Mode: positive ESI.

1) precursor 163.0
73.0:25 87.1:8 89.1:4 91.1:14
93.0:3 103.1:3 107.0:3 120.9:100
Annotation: Reads as inorganic or metal-containing ion. A better scan would help confirm this. Estimated probability 0.77. Elutes at 30.6 min. Energy setting: 35.

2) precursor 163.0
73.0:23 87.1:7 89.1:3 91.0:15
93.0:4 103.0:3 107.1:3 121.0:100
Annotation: Reads as inorganic or metal-containing ion. A better scan would help confirm this. Estimated probability 0.78. Elutes at 30.6 min. Energy setting: 35.

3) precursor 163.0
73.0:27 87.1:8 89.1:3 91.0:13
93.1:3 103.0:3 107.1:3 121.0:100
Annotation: Reads as inorganic or metal-containing ion. A better scan would help confirm this. Estimated probability 0.76. Elutes at 30.4 min. Energy setting: 35.

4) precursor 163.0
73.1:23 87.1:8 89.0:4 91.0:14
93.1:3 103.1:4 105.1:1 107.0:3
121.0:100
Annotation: Reads as inorganic or metal-containing ion. A better scan would help confirm this. Estimated probability 0.77. Elutes at 30.5 min. Energy setting: 35.

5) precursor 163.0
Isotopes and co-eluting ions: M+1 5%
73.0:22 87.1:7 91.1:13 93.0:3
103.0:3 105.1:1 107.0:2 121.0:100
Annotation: Reads as inorganic or metal-containing ion. A better scan would help confirm this. Estimated probability 0.78. Elutes at 30.2 min. Energy setting: 35.

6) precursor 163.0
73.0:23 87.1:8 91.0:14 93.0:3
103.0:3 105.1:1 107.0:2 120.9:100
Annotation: Reads as inorganic or metal-containing ion. A better scan would help confirm this. Estimated probability 0.77. Elutes at 30.2 min. Energy setting: 35.

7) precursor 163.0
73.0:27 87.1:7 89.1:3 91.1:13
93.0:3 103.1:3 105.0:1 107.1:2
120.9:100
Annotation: Reads as inorganic or metal-containing ion. A better scan would help confirm this. Estimated probability 0.76. Elutes at 30.4 min. Energy setting: 35.

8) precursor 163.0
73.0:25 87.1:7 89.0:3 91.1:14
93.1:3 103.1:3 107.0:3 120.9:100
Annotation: Reads as inorganic or metal-containing ion. A better scan would help confirm this. Estimated probability 0.78. Elutes at 30.4 min. Energy setting: 35.

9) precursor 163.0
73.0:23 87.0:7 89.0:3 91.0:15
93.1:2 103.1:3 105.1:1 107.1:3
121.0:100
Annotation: Reads as inorganic or metal-containing ion. A better scan would help confirm this. Estimated probability 0.77. Elutes at 30.6 min. Energy setting: 35.

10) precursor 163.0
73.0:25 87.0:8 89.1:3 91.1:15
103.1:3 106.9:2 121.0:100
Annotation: Reads as inorganic or metal-containing ion. A better scan would help confirm this. Estimated probability 0.77. Elutes at 30.3 min. Energy setting: 35.

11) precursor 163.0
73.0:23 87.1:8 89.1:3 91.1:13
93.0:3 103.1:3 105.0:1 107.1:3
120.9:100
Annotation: Reads as inorganic or metal-containing ion. A better scan would help confirm this. Estimated probability 0.76. Elutes at 30.7 min. Energy setting: 35.

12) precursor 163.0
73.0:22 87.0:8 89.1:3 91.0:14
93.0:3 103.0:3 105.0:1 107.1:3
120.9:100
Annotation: Reads as inorganic or metal-containing ion. A better scan would help confirm this. Estimated probability 0.78. Elutes at 30.7 min. Energy setting: 35.

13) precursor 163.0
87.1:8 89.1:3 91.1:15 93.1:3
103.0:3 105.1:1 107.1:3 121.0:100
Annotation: Reads as inorganic or metal-containing ion. A better scan would help confirm this. Estimated probability 0.78. Elutes at 30.5 min. Energy setting: 35.

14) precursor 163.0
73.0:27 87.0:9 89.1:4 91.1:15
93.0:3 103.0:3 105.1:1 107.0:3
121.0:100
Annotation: Reads as inorganic or metal-containing ion. A better scan would help confirm this. Estimated probability 0.77. Elutes at 30.5 min. Energy setting: 35.

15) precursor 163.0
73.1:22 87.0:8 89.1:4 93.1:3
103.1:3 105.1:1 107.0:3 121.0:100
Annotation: Reads as inorganic or metal-containing ion. A better scan would help confirm this. Estimated probability 0.77. Elutes at 30.6 min. Energy setting: 35.

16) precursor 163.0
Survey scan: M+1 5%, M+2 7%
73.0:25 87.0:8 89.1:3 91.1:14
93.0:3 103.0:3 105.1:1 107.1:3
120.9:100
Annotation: Reads as inorganic or metal-containing ion. A better scan would help confirm this. Estimated probability 0.78. Elutes at 30.3 min. Energy setting: 35.

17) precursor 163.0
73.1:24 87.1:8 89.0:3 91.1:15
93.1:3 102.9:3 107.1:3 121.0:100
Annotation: Reads as inorganic or metal-containing ion. A better scan would help confirm this. Estimated probability 0.77. Elutes at 30.5 min. Energy setting: 35.

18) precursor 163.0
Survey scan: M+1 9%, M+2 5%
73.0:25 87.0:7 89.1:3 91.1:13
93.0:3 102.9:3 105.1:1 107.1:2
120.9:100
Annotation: Reads as inorganic or metal-containing ion. A better scan would help confirm this. Estimated probability 0.78. Elutes at 30.3 min. Energy setting: 35.

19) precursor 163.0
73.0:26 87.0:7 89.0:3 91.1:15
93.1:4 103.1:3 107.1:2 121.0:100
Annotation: Reads as inorganic or metal-containing ion. A better scan would help confirm this. Estimated probability 0.78. Elutes at 30.3 min. Energy setting: 35.

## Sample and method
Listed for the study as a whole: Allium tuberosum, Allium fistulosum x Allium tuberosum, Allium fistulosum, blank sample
Acquired on: LTQ-FT (Thermo Fisher Scientific)
Sample: organism: Allium tuberosum; cultivar: Kinumidori; tissue: leaf
Project: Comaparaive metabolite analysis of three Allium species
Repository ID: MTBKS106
